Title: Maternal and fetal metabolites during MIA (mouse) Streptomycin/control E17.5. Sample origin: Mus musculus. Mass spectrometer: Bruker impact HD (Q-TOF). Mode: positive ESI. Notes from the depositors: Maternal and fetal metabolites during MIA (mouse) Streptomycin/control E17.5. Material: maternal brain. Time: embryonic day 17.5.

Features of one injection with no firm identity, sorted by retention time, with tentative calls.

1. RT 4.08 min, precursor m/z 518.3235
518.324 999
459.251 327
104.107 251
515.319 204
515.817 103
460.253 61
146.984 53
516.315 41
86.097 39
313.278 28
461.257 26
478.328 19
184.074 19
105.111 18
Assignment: Probably LPC 16:0, C24H50NO7P, as [M+Na]+.
Peak formulas, by exact mass: 86.097 = C5H12N+ | 104.107 = C5H14NO+ | 146.984 = C2H5NaO4P+ | 313.278 = C19H37O3+ | 459.251 = C21H41NaO7P+ | 518.324 = C24H50NNaO7P+ precursor

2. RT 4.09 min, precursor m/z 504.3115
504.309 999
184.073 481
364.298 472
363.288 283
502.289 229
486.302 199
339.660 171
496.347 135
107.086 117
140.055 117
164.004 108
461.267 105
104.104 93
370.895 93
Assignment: Best ion formula, uncertain: C25H47NO7P+.

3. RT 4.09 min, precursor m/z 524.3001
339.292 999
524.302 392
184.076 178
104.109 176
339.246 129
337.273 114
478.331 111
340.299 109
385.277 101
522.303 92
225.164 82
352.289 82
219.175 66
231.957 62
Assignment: Probably LPS 18:1, C24H46NO9P, as [M+H]+.
Peak formulas, by exact mass: 104.109 = C5H14NO+ | 184.076 = C5H15NO4P+ | 219.175 = C15H23O+ | 339.292 = C21H39O3+ | 352.289 = C21H38NO3+ | 385.277 = C18H42O6P+ | 524.302 = C24H47NO9P+ precursor

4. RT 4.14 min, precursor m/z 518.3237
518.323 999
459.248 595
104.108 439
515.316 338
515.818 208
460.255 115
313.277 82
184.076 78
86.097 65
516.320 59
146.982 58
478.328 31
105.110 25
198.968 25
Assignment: Probably LPC 16:0, C24H50NO7P, as [M+Na]+.
Peak formulas, by exact mass: 86.097 = C5H12N+ | 104.108 = C5H14NO+ | 146.982 = C2H5NaO4P+ | 313.277 = C19H37O3+ | 459.248 = C21H41NaO7P+ | 518.323 = C24H50NNaO7P+ precursor

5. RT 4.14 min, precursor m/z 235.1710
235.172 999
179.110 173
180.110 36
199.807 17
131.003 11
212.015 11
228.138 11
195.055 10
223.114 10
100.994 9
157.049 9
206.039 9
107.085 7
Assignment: Ion formula C15H23O2+; adduct and structure open. This scan alone may not settle the call.

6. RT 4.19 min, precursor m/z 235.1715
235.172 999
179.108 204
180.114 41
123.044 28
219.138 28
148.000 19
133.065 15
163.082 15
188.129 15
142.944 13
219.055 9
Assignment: [M+H]+ of C15H22O2, probably 3,5-Ditert-butyl-4-hydroxybenzaldehyde, CC(C)(C)c1cc(C=O)cc(C(C)(C)C)c1O.
Peak formulas, by exact mass: 123.044 = C7H7O2+ | 133.065 = C9H9O+ | 179.108 = C11H15O2+ | 219.138 = C14H19O2+ | 235.172 = C15H23O2+ precursor
Chance of each structure for C15H22O2 [M+H]+: 0.89 3,5-Ditert-butyl-4-hydroxybenzaldehyde, CC(C)(C)c1cc(C=O)cc(C(C)(C)C)c1O | 0.05 3,5-Di-tert-butylsalicylaldehyde, CC(C)(C)c1cc(C=O)c(O)c(C(C)(C)C)c1 | 0.06 none of these

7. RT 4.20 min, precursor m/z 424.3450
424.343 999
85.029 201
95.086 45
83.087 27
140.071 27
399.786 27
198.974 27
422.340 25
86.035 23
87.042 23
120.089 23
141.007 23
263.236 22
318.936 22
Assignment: Best ion formula, uncertain: C25H46NO4+. Class: Fatty Acyls.
Peak formulas, by exact mass: 83.087 = C6H11+ | 85.029 = C4H5O2+ | 95.086 = C7H11+ | 140.071 = C7H10NO2+

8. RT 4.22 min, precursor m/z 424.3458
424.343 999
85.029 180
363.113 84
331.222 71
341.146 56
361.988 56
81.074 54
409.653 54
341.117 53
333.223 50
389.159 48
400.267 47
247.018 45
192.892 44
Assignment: Best ion formula, uncertain: C25H46NO4+. This scan alone may not settle the call.

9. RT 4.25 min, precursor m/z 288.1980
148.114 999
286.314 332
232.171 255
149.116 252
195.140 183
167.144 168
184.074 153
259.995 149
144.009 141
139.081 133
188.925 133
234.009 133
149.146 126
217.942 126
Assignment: By mass alone: 148.114 C10H14N+.

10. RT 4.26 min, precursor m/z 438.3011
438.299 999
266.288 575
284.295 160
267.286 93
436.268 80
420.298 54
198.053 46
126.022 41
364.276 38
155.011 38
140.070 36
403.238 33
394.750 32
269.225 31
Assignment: A weak lead: LPE O-16:1, C21H44NO6P, [M+H]+.
Peak formulas, by exact mass: 155.011 = C3H8O5P+ | 198.053 = C5H13NO5P+ | 266.288 = C18H36N+ | 438.299 = C21H45NO6P+ precursor

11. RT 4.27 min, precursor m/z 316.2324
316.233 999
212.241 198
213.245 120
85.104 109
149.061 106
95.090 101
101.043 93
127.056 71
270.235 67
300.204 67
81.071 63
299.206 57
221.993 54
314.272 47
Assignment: Neutral losses: NH3 to 299.206. By mass alone: 81.071 C6H9+.

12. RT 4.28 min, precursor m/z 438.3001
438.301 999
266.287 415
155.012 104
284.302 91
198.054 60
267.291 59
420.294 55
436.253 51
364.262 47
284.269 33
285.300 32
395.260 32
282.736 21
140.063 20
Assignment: Probably LPE O-16:1, C21H44NO6P, as [M+H]+.
Peak formulas, by exact mass: 155.012 = C3H8O5P+ | 198.054 = C5H13NO5P+ | 266.287 = C18H36N+ | 364.262 = C18H39NO4P+ | 395.260 = C19H40O6P+ | 420.294 = C21H43NO5P+ | 438.301 = C21H45NO6P+ precursor

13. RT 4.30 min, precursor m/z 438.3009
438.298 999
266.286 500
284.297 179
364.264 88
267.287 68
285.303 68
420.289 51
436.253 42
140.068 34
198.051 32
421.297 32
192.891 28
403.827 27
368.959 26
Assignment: Ion C21H45NO6P+, likely [M+H]+ of C21H44NO6P; structure open.
Peak formulas, by exact mass: 266.286 = C18H36N+ | 284.297 = C18H38NO+ | 364.264 = C18H39NO4P+ | 420.289 = C21H43NO5P+ | 438.298 = C21H45NO6P+ precursor

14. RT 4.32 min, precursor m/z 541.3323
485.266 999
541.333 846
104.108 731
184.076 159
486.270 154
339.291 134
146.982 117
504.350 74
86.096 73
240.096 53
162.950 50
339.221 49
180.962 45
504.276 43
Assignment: By mass alone: 104.108 C5H14NO+, 86.096 C5H12N+. Commonly read as 104.108 (choline), though other structures fit.

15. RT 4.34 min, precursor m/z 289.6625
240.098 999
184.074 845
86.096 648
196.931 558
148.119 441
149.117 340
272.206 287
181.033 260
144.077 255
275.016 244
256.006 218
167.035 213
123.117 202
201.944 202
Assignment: No confident match or formula.

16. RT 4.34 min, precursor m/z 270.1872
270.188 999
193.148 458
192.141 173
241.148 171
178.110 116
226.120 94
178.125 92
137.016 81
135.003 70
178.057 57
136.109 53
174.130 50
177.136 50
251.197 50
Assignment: Best ion formula, uncertain: C18H24NO+. This scan alone may not settle the call.
Peak formulas, by exact mass: 174.130 = C12H16N+ | 178.125 = C11H16NO+ | 192.141 = C12H18NO+ | 270.188 = C18H24NO+ precursor

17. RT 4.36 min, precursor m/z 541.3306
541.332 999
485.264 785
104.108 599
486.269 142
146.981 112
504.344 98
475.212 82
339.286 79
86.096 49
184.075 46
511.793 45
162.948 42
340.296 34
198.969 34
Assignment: By mass alone: 104.108 C5H14NO+, 86.096 C5H12N+. Commonly read as 104.108 (choline), though other structures fit.

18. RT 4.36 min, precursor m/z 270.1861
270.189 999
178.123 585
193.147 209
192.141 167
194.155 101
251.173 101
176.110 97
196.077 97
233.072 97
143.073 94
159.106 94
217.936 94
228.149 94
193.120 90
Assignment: Ion C18H24NO+, likely [M+H]+ of C18H23NO; structure open.

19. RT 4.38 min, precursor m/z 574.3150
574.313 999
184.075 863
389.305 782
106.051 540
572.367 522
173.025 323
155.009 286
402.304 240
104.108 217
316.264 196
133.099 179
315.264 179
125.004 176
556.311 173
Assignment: A weak lead: LPS 22:4, C28H48NO9P, [M+H]+.
Peak formulas, by exact mass: 104.108 = C5H14NO+ | 106.051 = C3H8NO3+ | 184.075 = C5H15NO4P+ | 389.305 = C25H41O3+ | 402.304 = C25H40NO3+ | 556.311 = C28H47NO8P+ | 574.313 = C28H49NO9P+ precursor

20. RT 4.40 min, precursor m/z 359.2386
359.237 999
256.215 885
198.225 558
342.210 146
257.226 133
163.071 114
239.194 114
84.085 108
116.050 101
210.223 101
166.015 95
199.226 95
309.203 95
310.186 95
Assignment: Candidate ion formulas, none certain: C18H35N2O3S+ (58% of fragment height).

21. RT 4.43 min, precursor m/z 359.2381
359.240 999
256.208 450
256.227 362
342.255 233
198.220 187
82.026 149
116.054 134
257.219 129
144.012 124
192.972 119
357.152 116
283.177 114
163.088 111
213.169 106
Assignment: Unknown.

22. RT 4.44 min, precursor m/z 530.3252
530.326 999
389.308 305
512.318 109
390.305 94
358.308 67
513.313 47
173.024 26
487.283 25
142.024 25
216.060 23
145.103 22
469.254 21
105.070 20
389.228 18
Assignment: Probably LPE 22:4, C27H48NO7P, as [M+H]+.
Peak formulas, by exact mass: 105.070 = C8H9+ | 145.103 = C11H13+ | 389.308 = C25H41O3+ | 390.305 = C24H40NO3+ | 487.283 = C25H44O7P+ | 512.318 = C27H47NO6P+ | 530.326 = C27H49NO7P+ precursor

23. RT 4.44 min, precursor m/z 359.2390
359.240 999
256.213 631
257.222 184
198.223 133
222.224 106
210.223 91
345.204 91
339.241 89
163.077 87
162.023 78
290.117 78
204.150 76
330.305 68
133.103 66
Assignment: By mass alone: 133.103 C10H13+.

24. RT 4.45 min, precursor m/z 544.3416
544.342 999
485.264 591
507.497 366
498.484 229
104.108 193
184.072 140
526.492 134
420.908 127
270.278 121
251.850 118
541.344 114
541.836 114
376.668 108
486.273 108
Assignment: Ion formula C26H52NNaO7P+; adduct and structure open. This scan alone may not settle the call.

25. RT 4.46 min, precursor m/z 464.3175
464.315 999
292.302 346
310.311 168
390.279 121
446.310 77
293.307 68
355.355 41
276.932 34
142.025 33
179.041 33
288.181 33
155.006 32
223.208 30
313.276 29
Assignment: A weak lead: LPE O-18:2, C23H46NO6P, [M+H]+.
Peak formulas, by exact mass: 223.208 = C15H27O+ | 292.302 = C20H38N+ | 310.311 = C20H40NO+ | 313.276 = C19H37O3+ | 390.279 = C20H41NO4P+ | 446.310 = C23H45NO5P+ | 464.315 = C23H47NO6P+ precursor

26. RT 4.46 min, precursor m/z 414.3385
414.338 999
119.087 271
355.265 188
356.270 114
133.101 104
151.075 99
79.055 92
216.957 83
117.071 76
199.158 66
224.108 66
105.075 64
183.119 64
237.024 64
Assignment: Best ion formula, uncertain: C27H44NO2+.

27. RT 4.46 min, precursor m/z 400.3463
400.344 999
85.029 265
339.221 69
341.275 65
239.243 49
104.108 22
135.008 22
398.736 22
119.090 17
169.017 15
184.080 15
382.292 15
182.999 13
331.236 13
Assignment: Best ion formula, uncertain: C23H46NO4+. Class: Fatty Acyls.
Peak formulas, by exact mass: 85.029 = C4H5O2+ | 104.108 = C5H14NO+ | 400.344 = C23H46NO4+ precursor

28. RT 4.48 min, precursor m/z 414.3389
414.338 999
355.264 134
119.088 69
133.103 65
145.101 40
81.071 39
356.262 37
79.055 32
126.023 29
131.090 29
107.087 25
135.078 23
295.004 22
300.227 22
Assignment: Best ion formula, uncertain: C27H44NO2+.

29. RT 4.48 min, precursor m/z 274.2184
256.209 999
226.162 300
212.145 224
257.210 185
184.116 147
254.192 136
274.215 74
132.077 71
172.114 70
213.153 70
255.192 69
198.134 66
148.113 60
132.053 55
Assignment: Best ion formula, uncertain: C18H28NO+.
Peak formulas, by exact mass: 148.113 = C10H14N+ | 172.114 = C12H14N+ | 212.145 = C15H18N+ | 226.162 = C16H20N+ | 256.209 = C18H26N+
